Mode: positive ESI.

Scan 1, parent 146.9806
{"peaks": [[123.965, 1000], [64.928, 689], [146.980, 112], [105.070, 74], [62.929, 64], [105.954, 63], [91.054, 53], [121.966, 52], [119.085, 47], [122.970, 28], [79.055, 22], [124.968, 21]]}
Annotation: Reads as inorganic or metal-containing ion. RT = 3.1 min Energy setting: 53.

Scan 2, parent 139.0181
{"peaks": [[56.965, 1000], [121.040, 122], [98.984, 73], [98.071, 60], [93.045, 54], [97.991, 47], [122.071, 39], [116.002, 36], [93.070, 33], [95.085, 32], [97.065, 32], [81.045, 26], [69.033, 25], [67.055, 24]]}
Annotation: Probably not a sample metabolite as such: calcium adduct ion, CaC4H7N2O+. RT = 3.1 min Energy setting: 53.

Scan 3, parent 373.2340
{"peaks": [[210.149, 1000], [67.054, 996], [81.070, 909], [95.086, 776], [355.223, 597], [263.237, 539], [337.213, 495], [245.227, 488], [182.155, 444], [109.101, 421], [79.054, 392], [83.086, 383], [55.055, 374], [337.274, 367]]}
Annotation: Best ion formula, uncertain: C18H33N2O6+. This spectrum alone may not be enough to confirm it. RT = 3.1 min Energy setting: 53.
Peak assignments: 355.223 C18H31N2O5+ (loss of H2O); 337.213 C18H29N2O4+ (loss of 2 H2O); 210.149 C12H20NO2+ (loss of C6H13NO4); 182.155 C11H20NO+ (loss of C7H13NO5); 109.101 C8H13+; 95.086 C7H11+; 83.086 C6H11+; 81.070 C6H9+; 79.054 C6H7+; 67.054 C5H7+; 55.055 C4H7+

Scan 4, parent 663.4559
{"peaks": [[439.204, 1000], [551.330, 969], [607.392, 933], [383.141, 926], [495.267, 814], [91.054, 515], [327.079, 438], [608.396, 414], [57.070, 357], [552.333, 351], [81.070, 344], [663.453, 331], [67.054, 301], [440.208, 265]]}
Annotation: [M+H]+ of C42H63O4P; probably Tris(2,4-di-tert-butylphenyl)phosphate, CC(C)(C)c1ccc(OP(=O)(Oc2ccc(C(C)(C)C)cc2C(C)(C)C)Oc2ccc(C(C)(C)C)cc2C(C)(C)C)c(C(C)(C)C)c1 or a near isomer. RT = 3.2 min Energy setting: 53.
Chance of each structure for C42H63O4P [M+H]+: Tris(2,4-di-tert-butylphenyl)phosphate, CC(C)(C)c1ccc(OP(=O)(Oc2ccc(C(C)(C)C)cc2C(C)(C)C)Oc2ccc(C(C)(C)C)cc2C(C)(C)C)c(C(C)(C)C)c1: 29%; tris(3,5-ditert-butylphenyl) phosphate, CC(C)(C)c1cc(OP(=O)(Oc2cc(C(C)(C)C)cc(C(C)(C)C)c2)Oc2cc(C(C)(C)C)cc(C(C)(C)C)c2)cc(C(C)(C)C)c1: 8%; tris(3,4-ditert-butylphenyl) phosphate, CC(C)(C)c1ccc(OP(=O)(Oc2ccc(C(C)(C)C)c(C(C)(C)C)c2)Oc2ccc(C(C)(C)C)c(C(C)(C)C)c2)cc1C(C)(C)C: 5%; something else: 58%
Peak assignments: 663.453 precursor; 607.392 C38H56O4P+ (loss of C4H8); 551.330 C34H48O4P+ (loss of C8H16); 495.267 C30H40O4P+ (loss of C12H24); 439.204 C26H32O4P+; 383.141 C22H24O4P+; 327.079 C18H16O4P+; 91.054 C7H7+; 81.070 C6H9+; 67.054 C5H7+; 57.070 C4H9+

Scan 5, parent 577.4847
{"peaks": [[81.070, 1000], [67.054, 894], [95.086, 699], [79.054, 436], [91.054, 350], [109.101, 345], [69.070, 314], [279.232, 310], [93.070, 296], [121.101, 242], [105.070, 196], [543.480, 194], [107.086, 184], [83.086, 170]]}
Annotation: Ranked ion formulas (unconfirmed): C36H65O5+ (score 0.85, explains 100%). If right, neutral C36H64O5, [M+H]+. If C36H65O5+: fragments: 279.232 C18H31O2+, 121.101 C9H13+, 109.101 C8H13+, 107.086 C8H11+, 105.070 C8H9+, 95.086 C7H11+, 93.070 C7H9+, 91.054 C7H7+, 83.086 C6H11+, 81.070 C6H9+, 79.054 C6H7+, 69.070 C5H9+, 67.054 C5H7+. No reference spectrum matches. RT = 3.2 min Energy setting: 53.

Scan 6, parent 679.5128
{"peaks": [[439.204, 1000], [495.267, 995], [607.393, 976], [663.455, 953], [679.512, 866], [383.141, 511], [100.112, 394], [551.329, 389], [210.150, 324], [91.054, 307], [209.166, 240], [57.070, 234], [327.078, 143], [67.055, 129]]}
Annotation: Fragments with one fitting formula: 100.112 C6H14N+, 91.054 C7H7+, 67.055 C5H7+, 57.070 C4H9+. Possible markers: 91.054 (benzyl or tropylium). Formula: undetermined. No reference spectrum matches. RT = 3.2 min Energy setting: 53.

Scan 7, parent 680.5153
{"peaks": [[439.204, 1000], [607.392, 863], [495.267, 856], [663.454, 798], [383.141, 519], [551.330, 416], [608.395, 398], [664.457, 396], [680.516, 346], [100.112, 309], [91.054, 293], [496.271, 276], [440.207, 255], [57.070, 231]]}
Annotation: Fragments with one fitting formula: 100.112 C6H14N+, 91.054 C7H7+, 57.070 C4H9+. Possible markers: 91.054 (benzyl or tropylium). Formula: undetermined. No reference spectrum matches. The spectrum may be mixed. RT = 3.2 min Energy setting: 53.

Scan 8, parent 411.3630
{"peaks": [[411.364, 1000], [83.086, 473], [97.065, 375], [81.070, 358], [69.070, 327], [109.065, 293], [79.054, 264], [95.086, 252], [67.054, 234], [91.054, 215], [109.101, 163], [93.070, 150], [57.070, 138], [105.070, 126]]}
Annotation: Fragments with one fitting formula: 109.101 C8H13+, 109.065 C7H9O+, 105.070 C8H9+, 97.065 C6H9O+, 95.086 C7H11+, 93.070 C7H9+, 91.054 C7H7+, 83.086 C6H11+, 81.070 C6H9+, 79.054 C6H7+, 69.070 C5H9+, 67.054 C5H7+, 57.070 C4H9+. Possible markers: 91.054 (benzyl or tropylium). Formula: undetermined. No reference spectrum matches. RT = 3.2 min Energy setting: 53.

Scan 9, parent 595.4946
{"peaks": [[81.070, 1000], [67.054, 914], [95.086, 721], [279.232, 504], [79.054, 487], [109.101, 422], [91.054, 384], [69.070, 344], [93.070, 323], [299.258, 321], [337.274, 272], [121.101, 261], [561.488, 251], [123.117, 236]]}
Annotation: Best ion formula, uncertain: C36H67O6+. RT = 3.2 min Energy setting: 53.
Peak assignments: 337.274 C21H37O3+; 299.258 C18H35O3+; 279.232 C18H31O2+; 123.117 C9H15+; 121.101 C9H13+; 109.101 C8H13+; 95.086 C7H11+; 93.070 C7H9+; 91.054 C7H7+; 81.070 C6H9+; 79.054 C6H7+; 69.070 C5H9+; 67.054 C5H7+

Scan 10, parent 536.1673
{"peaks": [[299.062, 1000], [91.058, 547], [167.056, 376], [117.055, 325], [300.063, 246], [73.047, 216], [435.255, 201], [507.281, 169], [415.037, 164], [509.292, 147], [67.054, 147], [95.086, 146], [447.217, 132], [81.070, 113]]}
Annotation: Fragments with one fitting formula: 117.055 C5H9O3+, 95.086 C7H11+, 81.070 C6H9+, 67.054 C5H7+. Formula: undetermined. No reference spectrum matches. The spectrum may be mixed. RT = 3.2 min Energy setting: 53.

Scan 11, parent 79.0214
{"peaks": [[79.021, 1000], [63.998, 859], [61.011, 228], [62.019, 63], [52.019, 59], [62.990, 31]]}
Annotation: C2H6OS, seen as [M+H]+; assigned to Dimethyl sulfoxide, C[S+](C)[O-]. RT = 3.2 min Energy setting: 53.
Chance of each structure for C2H6OS [M+H]+: Dimethyl sulfoxide, C[S+](C)[O-]: 90%; something else: 10%
Peak assignments: 79.021 precursor; 61.011 C2H5S+ (loss of H2O)

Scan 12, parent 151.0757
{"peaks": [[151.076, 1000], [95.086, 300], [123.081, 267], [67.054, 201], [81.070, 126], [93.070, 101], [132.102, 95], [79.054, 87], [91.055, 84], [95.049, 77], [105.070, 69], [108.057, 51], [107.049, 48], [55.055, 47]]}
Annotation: Precursor loses CO to 123.081, CH2O2 to 105.070, C2H4O2 to 91.055. Fragments with one fitting formula: 123.081 C8H11O+, 107.049 C7H7O+, 105.070 C8H9+, 95.086 C7H11+, 95.049 C6H7O+, 93.070 C7H9+, 91.055 C7H7+, 81.070 C6H9+, 79.054 C6H7+, 67.054 C5H7+, 55.055 C4H7+. Possible markers: 91.055 (benzyl or tropylium). Formula: undetermined. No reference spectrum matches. RT = 3.2 min Energy setting: 53.

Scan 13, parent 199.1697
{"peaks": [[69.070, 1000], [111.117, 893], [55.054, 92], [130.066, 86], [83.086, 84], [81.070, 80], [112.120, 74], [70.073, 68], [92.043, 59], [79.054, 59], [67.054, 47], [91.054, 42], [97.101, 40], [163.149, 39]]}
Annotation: Ion C12H23O2+, likely [M+H]+ of C12H22O2; structure open. RT = 3.2 min Energy setting: 53.
Peak assignments: 111.117 C8H15+ (loss of C4H8O2); 91.054 C7H7+ (loss of C5H16O2); 83.086 C6H11+ (loss of C6H12O2); 81.070 C6H9+ (loss of C6H14O2); 79.054 C6H7+ (loss of C6H16O2); 69.070 C5H9+ (loss of C7H14O2); 67.054 C5H7+ (loss of C7H16O2); 55.054 C4H7+ (loss of C8H16O2)

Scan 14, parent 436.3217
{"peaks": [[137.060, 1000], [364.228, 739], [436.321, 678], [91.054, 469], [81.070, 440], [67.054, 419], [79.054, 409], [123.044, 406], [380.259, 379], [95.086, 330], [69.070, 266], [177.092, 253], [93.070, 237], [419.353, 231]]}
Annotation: Precursor loses C4H8 to 380.259. Ranked ion formulas (unconfirmed): C29H42NO2+ (score 0.88, explains 92%). If C29H42NO2+: main product ions: 380.259 C25H34NO2+, 364.228 C24H30NO2+, 177.092 C11H13O2+, 137.060 C8H9O2+, 123.044 C7H7O2+, 95.086 C7H11+, 93.070 C7H9+, 91.054 C7H7+, 81.070 C6H9+, 79.054 C6H7+, 69.070 C5H9+, 67.054 C5H7+. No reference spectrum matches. The spectrum may be mixed. RT = 3.3 min Energy setting: 53.

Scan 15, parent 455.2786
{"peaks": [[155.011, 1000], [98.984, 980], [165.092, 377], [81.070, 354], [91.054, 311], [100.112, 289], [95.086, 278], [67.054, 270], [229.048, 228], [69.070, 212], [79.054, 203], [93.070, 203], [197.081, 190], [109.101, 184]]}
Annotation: A weak lead: LPG O-15:1, C21H43O8P, [M+H]+. RT = 3.3 min Energy setting: 53.
Peak assignments: 229.048 C6H14O7P+; 197.081 C10H13O4+; 165.092 C10H13O2+; 155.011 C3H8O5P+; 109.101 C8H13+; 98.984 H4O4P+; 95.086 C7H11+; 93.070 C7H9+; 91.054 C7H7+; 81.070 C6H9+; 79.054 C6H7+; 69.070 C5H9+; 67.054 C5H7+

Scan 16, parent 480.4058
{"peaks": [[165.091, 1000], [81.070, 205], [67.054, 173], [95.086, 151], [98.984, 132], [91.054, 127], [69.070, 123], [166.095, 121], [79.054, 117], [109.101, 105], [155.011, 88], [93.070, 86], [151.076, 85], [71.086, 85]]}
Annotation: Best ion formula, uncertain: C29H54NO4+. This spectrum alone may not be enough to confirm it. RT = 3.3 min Energy setting: 53.
Peak assignments: 165.091 C10H13O2+; 151.076 C9H11O2+; 109.101 C8H13+; 95.086 C7H11+; 93.070 C7H9+; 91.054 C7H7+; 81.070 C6H9+; 79.054 C6H7+; 71.086 C5H11+; 69.070 C5H9+; 67.054 C5H7+

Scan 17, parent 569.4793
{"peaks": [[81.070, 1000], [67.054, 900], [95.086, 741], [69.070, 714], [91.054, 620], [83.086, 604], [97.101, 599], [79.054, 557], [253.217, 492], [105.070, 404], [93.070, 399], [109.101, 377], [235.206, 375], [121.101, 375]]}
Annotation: Fragments with one fitting formula: 121.101 C9H13+, 109.101 C8H13+, 105.070 C8H9+, 97.101 C7H13+, 95.086 C7H11+, 93.070 C7H9+, 91.054 C7H7+, 83.086 C6H11+, 81.070 C6H9+, 79.054 C6H7+, 69.070 C5H9+, 67.054 C5H7+. Possible markers: 91.054 (benzyl or tropylium). Formula: undetermined. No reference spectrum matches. RT = 3.3 min Energy setting: 53.

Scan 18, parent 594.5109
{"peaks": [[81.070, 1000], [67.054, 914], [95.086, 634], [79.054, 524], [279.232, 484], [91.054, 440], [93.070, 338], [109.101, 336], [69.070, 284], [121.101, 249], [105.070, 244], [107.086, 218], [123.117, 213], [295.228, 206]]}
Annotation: Ion C36H68NO5+, likely [M+NH4]+ of C36H64O5; structure open. RT = 3.3 min Energy setting: 53.
Peak assignments: 295.228 C18H31O3+; 279.232 C18H31O2+; 123.117 C9H15+; 121.101 C9H13+; 109.101 C8H13+; 107.086 C8H11+; 105.070 C8H9+; 95.086 C7H11+; 93.070 C7H9+; 91.054 C7H7+; 81.070 C6H9+; 79.054 C6H7+; 69.070 C5H9+; 67.054 C5H7+

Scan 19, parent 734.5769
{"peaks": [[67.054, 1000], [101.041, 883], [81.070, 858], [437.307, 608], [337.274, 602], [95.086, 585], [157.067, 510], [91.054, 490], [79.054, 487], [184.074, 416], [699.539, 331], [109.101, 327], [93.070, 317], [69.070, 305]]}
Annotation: Precursor loses H2O + NH3 to 699.539. Fragments with one fitting formula: 109.101 C8H13+, 95.086 C7H11+, 93.070 C7H9+, 91.054 C7H7+, 81.070 C6H9+, 79.054 C6H7+, 69.070 C5H9+, 67.054 C5H7+. Possible markers: 91.054 (benzyl or tropylium). Formula: undetermined. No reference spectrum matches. RT = 3.3 min Energy setting: 53.

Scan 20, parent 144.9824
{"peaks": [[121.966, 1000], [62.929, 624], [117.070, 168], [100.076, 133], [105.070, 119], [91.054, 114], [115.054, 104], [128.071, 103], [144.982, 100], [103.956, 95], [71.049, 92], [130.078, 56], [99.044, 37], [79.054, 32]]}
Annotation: Formula: undetermined. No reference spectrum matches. RT = 3.3 min Energy setting: 53.

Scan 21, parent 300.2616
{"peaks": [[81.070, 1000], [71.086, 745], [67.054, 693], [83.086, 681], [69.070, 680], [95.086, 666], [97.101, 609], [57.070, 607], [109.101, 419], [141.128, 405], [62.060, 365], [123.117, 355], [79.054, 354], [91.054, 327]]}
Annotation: Fragments with one fitting formula: 97.101 C7H13+, 95.086 C7H11+, 91.054 C7H7+, 83.086 C6H11+, 81.070 C6H9+, 79.054 C6H7+, 71.086 C5H11+, 69.070 C5H9+, 67.054 C5H7+, 62.060 C2H8NO+, 57.070 C4H9+. Possible markers: 91.054 (benzyl or tropylium). Formula: undetermined. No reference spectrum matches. RT = 3.3 min Energy setting: 53.

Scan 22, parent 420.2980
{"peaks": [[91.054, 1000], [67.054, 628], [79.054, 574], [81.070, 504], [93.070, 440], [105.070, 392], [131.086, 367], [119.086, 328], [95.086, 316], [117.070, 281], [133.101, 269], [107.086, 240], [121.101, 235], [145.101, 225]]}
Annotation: Fragments with one fitting formula: 145.101 C11H13+, 133.101 C10H13+, 131.086 C10H11+, 121.101 C9H13+, 119.086 C9H11+, 117.070 C9H9+, 107.086 C8H11+, 105.070 C8H9+, 95.086 C7H11+, 93.070 C7H9+, 91.054 C7H7+, 81.070 C6H9+, 79.054 C6H7+, 67.054 C5H7+. Possible markers: 91.054 (benzyl or tropylium). Formula: undetermined. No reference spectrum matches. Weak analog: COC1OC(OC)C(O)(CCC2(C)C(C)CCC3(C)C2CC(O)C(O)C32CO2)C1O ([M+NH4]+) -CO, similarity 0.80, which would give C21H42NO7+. The spectrum may be mixed. RT = 3.4 min Energy setting: 53.

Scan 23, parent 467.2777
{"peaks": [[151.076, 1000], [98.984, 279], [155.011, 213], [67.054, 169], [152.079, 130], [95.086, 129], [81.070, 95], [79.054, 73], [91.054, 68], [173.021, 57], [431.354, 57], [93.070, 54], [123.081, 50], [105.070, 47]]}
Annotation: Ranked ion formulas (unconfirmed): C22H44O8P+ (score 0.83, explains 90%); C27H40NaO5+ (score 0.13, explains 90%). If right, neutral C22H43O8P, [M+H]+. If C22H44O8P+: main product ions: 173.021 C3H10O6P+, 155.011 C3H8O5P+, 151.076 C9H11O2+, 123.081 C8H11O+, 105.070 C8H9+, 98.984 H4O4P+, 95.086 C7H11+, 93.070 C7H9+, 91.054 C7H7+, 81.070 C6H9+, 79.054 C6H7+, 67.054 C5H7+. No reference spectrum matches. RT = 3.4 min Energy setting: 53.

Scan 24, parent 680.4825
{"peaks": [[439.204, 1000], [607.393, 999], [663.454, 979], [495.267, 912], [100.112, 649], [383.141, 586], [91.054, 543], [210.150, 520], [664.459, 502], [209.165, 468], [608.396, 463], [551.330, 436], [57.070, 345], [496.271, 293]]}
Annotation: Best ion formula, uncertain: C42H67NO4P+. RT = 3.4 min Energy setting: 53.
Peak assignments: 663.454 C42H64O4P+ (loss of NH3); 607.393 C38H56O4P+ (loss of C4H11N); 551.330 C34H48O4P+ (loss of C8H19N); 495.267 C30H40O4P+ (loss of C12H27N); 439.204 C26H32O4P+; 383.141 C22H24O4P+; 91.054 C7H7+; 57.070 C4H9+

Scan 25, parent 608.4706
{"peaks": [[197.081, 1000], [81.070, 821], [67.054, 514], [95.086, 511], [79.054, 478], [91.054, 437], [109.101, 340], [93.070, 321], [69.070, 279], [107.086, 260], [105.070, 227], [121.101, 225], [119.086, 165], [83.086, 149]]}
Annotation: Fragments with one fitting formula: 121.101 C9H13+, 119.086 C9H11+, 109.101 C8H13+, 107.086 C8H11+, 105.070 C8H9+, 95.086 C7H11+, 93.070 C7H9+, 91.054 C7H7+, 83.086 C6H11+, 81.070 C6H9+, 79.054 C6H7+, 69.070 C5H9+, 67.054 C5H7+. Possible markers: 91.054 (benzyl or tropylium). Formula: undetermined. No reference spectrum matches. RT = 3.4 min Energy setting: 53.

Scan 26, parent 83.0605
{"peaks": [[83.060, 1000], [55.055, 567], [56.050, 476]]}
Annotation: Ion C4H7N2+, likely [M+H]+ of C4H6N2; structure open. RT = 3.4 min Energy setting: 53.

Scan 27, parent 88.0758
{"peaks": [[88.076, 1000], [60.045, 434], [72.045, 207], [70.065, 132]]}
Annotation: Best ion formula, uncertain: C4H10NO+. This spectrum alone may not be enough to confirm it. RT = 3.4 min Energy setting: 53.
Chance of each structure for C4H9NO [M+H]+: Butyramide, CCCC(N)=O: 11%; Dimethylacetamide, CC(=O)N(C)C: 9%; Isobutyramide, CC(C)C(N)=O: 4%; 3-aminobut-3-en-1-ol, C=C(N)CCO: 4%; something else: 72%
Peak assignments: 88.076 precursor; 72.045 C3H6NO+ (loss of CH4); 70.065 C4H8N+ (loss of H2O); 60.045 C2H6NO+ (loss of C2H4)

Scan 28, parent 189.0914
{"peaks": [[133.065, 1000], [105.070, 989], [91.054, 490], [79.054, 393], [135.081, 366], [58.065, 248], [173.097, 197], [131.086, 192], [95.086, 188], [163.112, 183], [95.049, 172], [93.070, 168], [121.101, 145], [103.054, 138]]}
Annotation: Best ion formula, uncertain: C12H13O2+. The spectrum may be mixed. RT = 3.4 min Energy setting: 53.
Peak assignments: 135.081 C9H11O+ (loss of C3H2O); 133.065 C9H9O+ (loss of C3H4O); 131.086 C10H11+ (loss of C2H2O2); 105.070 C8H9+ (loss of C4H4O2); 103.054 C8H7+ (loss of C4H6O2); 95.049 C6H7O+ (loss of C6H6O); 93.070 C7H9+ (loss of C5H4O2); 91.054 C7H7+ (loss of C5H6O2); 79.054 C6H7+ (loss of C6H6O2)

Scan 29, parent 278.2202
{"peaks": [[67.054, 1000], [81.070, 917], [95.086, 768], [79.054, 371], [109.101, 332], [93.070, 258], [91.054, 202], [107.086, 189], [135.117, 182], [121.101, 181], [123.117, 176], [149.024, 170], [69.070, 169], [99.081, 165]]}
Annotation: Ion C18H29O2+, likely [M+H-H2O]+ of C18H30O3; structure open. What was isolated is the M+1 isotope of that ion. RT = 3.4 min Energy setting: 53.

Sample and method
Organism listed for the study: Mus musculus
Mass spectrometer: Thermo Q Exactive Orbitrap
Sample metadata: chromatography: HILIC; Merck SeQuant ZIC-pHILIC (150 x 2.1mm,5um); material: Feces
Dataset: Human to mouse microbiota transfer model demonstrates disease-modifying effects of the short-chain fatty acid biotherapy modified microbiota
